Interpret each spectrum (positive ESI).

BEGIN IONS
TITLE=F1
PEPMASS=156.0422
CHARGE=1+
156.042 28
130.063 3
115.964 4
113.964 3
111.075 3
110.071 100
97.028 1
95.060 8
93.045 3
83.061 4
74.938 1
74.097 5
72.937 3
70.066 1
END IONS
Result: Reads as inorganic or metal-containing ion. A better scan would help confirm this. Confidence 0.78. Eluted at 14 s.

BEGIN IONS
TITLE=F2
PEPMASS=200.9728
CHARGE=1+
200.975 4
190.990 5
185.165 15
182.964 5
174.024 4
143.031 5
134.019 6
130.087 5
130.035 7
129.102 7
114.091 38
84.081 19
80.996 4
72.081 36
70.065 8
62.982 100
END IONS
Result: Best ion formula, uncertain: C7H2N2NaO2S+. Another ion of the same compound would help confirm this. Eluted at 15 s.

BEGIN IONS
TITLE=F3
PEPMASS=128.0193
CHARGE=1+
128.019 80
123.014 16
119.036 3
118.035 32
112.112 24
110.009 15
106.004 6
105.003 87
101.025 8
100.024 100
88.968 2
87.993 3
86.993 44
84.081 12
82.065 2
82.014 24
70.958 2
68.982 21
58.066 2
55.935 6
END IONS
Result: Probably not a sample metabolite as such: magnesium adduct ion, MgC3H6NO3+. Confidence 0.73. Eluted at 13 s.

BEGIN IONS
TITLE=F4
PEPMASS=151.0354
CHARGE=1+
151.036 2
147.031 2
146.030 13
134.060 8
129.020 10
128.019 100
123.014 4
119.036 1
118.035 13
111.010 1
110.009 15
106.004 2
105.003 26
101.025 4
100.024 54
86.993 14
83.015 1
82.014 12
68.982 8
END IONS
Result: Probably not a sample metabolite as such: magnesium adduct ion, MgC5H7N2O2+. Confidence 0.79. Eluted at 14 s.

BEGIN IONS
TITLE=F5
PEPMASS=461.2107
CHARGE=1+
461.212 100 precursor
387.174 21 C15H28N2NaO8+ (C3H6O2 lost)
261.978 6
129.102 11 C6H13N2O+
125.133 6 C9H17+
122.902 5
84.044 7 C4H6NO+
72.081 7 C4H10N+
70.066 6 C4H8N+
END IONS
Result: Best ion formula, uncertain: C18H34N2NaO10+. Another ion of the same compound would help confirm this. Confidence 0.52. Eluted at 20 s.

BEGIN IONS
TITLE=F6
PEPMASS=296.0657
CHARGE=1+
296.066 22 precursor
236.993 23 C5H11KO6P+ (piece *CCOP(=O)([O-])OCC(O)CO)
105.110 3
104.107 100 C5H14NO+ choline
86.096 13 C5H12N+
END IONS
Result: [M+K]+ of C8H20NO6P, probably Glycero-3-phosphocholine, C[N+](C)(C)CCOP(=O)([O-])OCC(O)CO. Class: Glycerophospholipids. Confidence 0.87. Eluted at 18 s.
Chance of each structure for C8H20NO6P [M+K]+: Glycero-3-phosphocholine, C[N+](C)(C)CCOP(=O)([O-])OCC(O)CO (0.87); not listed (0.13)

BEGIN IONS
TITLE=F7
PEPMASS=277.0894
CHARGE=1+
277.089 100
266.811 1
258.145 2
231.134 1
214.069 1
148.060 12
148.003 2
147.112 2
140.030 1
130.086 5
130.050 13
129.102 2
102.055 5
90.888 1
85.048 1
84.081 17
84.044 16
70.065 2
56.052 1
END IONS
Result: Low-mass fragments fit 148.060 C5H10NO4+, 130.086 C6H12NO2+, 130.050 C5H8NO3+, 129.102 C6H13N2O+, 102.055 C4H8NO2+, 84.081 C5H10N+, 84.044 C4H6NO+, 70.065 C4H8N+. Possible markers: 84.081 (lysine or pipecolate immonium), 84.044 (glutamate or glutamine fragment). Formula: undetermined. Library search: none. Eluted at 19 s.

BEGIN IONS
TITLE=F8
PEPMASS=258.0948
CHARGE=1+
258.094 100 precursor
240.084 2
226.068 1
187.107 1
184.073 3
140.068 11 C5H11NNaO2+ (C4H6O4 lost)
130.086 1
130.049 1
129.138 1
129.102 5
124.999 5
114.091 1
110.071 1
105.110 1
104.107 66 C5H14NO+ (C4H3NaO5 lost)
86.096 4 C5H12N+ (C4H5NaO6 lost)
84.081 5 C5H10N+ (C4H7NaO6 lost)
84.044 3 C4H6NO+ (C5H11NaO5 lost)
83.060 1
70.065 1
60.081 1
END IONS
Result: Best ion formula, uncertain: C9H17NNaO6+. Another ion of the same compound would help confirm this. Confidence 0.70. Eluted at 19 s.

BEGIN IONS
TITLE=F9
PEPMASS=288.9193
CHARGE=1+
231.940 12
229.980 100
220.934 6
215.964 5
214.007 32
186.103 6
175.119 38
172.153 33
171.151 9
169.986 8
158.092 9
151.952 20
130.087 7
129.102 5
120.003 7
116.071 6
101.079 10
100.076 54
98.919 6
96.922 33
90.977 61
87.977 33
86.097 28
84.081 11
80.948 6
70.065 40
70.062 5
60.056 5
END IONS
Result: Reads as inorganic or metal-containing ion. A better scan would help confirm this. Confidence 0.78. Eluted at 15 s.

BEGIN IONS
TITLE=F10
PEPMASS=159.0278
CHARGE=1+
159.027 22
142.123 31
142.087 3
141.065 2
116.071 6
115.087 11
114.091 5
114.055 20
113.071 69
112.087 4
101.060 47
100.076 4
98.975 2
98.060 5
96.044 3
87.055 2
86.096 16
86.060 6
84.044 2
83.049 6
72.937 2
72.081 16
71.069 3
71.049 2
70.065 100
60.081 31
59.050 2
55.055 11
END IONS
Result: Best ion formula, uncertain: C5H4N4NaO+. Possibly formed in the source. Some main peaks are unassigned, so the spectrum may be mixed. Eluted at 22 s.

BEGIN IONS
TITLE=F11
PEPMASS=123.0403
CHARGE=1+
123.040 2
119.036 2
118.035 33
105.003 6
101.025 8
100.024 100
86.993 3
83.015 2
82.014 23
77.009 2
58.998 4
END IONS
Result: Probably not a sample metabolite as such: magnesium adduct ion, MgC4H7N2O+. Confidence 0.89. Eluted at 13 s.

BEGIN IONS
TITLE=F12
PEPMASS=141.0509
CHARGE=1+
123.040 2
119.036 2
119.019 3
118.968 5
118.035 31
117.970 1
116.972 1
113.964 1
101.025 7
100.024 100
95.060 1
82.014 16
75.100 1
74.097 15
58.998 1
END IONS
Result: Probably not a sample metabolite as such: magnesium adduct ion, MgC4H9N2O2+. Confidence 0.52. Eluted at 14 s.

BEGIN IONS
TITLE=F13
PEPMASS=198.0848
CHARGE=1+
198.086 100 precursor
189.035 4
184.013 3
181.058 46 C6H10N2NaO3+ (NH3 lost)
180.076 3
179.991 3
179.090 4
156.975 2
156.077 9 C6H10N3O2+ (H3NaO lost)
155.079 26 C5H12N2NaO2+ (HNCO lost)
153.063 72 C5H10N2NaO2+ (CH3NO lost)
152.082 16
152.071 3
138.052 68 C5H9NNaO2+ (CH4N2O lost)
137.069 4 C5H10N2NaO+ (CH3NO2 lost)
132.958 3
128.107 86
112.112 3
110.071 38 C5H8N3+ (CH5NaO3 lost)
100.076 3
95.061 2
90.948 2
86.096 5 C5H12N+ (CHN2NaO3 lost)
84.960 2
84.081 10 C5H10N+ (CH3N2NaO3 lost)
84.045 9 C4H6NO+ (C2H7N2NaO2 lost)
81.034 3
70.065 3
END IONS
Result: [M+Na]+ of C6H13N3O3, probably Citrulline, NC(=O)NCCCC(N)C(=O)O. Class: Carboxylic acids and derivatives. Confidence 0.86. Eluted at 19 s.
Chance of each structure for C6H13N3O3 [M+Na]+: Citrulline, NC(=O)NCCCC(N)C(=O)O (0.86); not listed (0.14)

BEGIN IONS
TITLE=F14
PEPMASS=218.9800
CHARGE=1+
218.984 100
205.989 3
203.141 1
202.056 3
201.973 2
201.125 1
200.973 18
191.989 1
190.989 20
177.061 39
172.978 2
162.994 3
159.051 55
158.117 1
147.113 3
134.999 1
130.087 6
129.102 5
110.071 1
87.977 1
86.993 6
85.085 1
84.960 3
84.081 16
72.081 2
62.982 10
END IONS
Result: Formula: undetermined. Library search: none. Eluted at 14 s.

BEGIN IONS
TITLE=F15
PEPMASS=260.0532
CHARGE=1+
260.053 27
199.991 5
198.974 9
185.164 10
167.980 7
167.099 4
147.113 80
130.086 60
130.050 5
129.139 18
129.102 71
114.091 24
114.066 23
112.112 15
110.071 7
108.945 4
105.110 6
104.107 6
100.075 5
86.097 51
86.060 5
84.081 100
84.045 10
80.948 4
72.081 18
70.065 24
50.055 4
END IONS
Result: Best ion formula, uncertain: C11H11NNaO5+. Another ion of the same compound would help confirm this. Some main peaks are unassigned, so the spectrum may be mixed. Eluted at 18 s.

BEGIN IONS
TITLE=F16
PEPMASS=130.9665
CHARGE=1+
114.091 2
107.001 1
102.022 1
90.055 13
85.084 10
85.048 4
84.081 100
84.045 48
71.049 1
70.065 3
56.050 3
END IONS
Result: Probably not a sample metabolite as such: iron adduct ion, FeC2H5NO2+. A better scan would help confirm this. Confidence 0.95. Eluted at 14 s.

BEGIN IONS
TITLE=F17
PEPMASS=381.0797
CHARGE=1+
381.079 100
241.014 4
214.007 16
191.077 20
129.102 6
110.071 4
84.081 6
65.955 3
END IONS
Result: Reads as inorganic or metal-containing ion. A better scan would help confirm this. Confidence 0.78. Eluted at 17 s.

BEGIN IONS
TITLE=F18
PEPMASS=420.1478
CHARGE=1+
420.147 100 precursor
386.324 2
282.967 2
258.095 11 C9H17NNaO6+ (C6H10O5 lost)
252.093 2
72.081 2 C4H10N+
END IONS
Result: Best ion formula, uncertain: C15H27NNaO11+. Confidence 0.64. Eluted at 22 s.
Chance of each structure for C15H27NO11 [M+Na]+: beta-Galp-(1->4)-GlcpNAc-OMe, COC1OC(CO)C(OC2OC(CO)C(O)C(O)C2O)C(O)C1NC(C)=O (0.11); COC1OC(CO)C(O)C(OC2OC(CO)C(O)C(O)C2O)C1NC(C)=O (0.03); not listed (0.86)

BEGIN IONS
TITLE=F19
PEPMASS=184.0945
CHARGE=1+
184.094 10 precursor
167.082 6
166.087 8
166.072 5
166.049 20
161.030 11
161.011 6
156.065 18
143.019 22
141.102 8
138.055 47
137.079 30
129.103 7
125.021 42 C4H6NaO3+ (C3H9N lost)
124.076 19 C7H10NO+ (H5NaO2 lost)
124.048 8
120.053 7
119.019 7
114.091 100 C6H12NO+ (CH3NaO2 lost)
110.060 7 C6H8NO+ (CH7NaO2 lost)
100.074 4
86.097 6 C5H12N+ (C2H3NaO3 lost)
84.081 6 C5H10N+ (C2H5NaO3 lost)
84.044 21 C4H6NO+ (C3H9NaO2 lost)
82.065 18 C5H8N+ (C2H7NaO3 lost)
72.081 7 C4H10N+ (C3H5NaO3 lost)
70.066 19 C4H8N+ (C3H7NaO3 lost)
56.965 5
END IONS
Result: [M+Na]+ of C7H15NO3; best candidate, uncertain: Carnitine, C[N+](C)(C)CC(O)CC(=O)O. A better scan would help confirm this. Confidence 0.54. Eluted at 20 s.
Chance of each structure for C7H16NO3 [M+Na]+: Carnitine, C[N+](C)(C)CC(O)CC(=O)O (0.54); not listed (0.46)

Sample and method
Species: Rattus norvegicus
Instrument: Q Exactive
Preparation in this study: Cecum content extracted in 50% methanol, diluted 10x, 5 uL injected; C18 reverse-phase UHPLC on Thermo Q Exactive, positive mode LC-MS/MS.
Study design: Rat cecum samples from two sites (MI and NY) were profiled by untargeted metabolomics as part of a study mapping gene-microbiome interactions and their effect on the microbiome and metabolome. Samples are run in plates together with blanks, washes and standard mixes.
This injection: extract: 50% MeOH; material: cecum; method: C18 reverse phase, positive mode, Q Exactive; setting: site NY
Title: CMI - SEED - Cecum Metabolomics
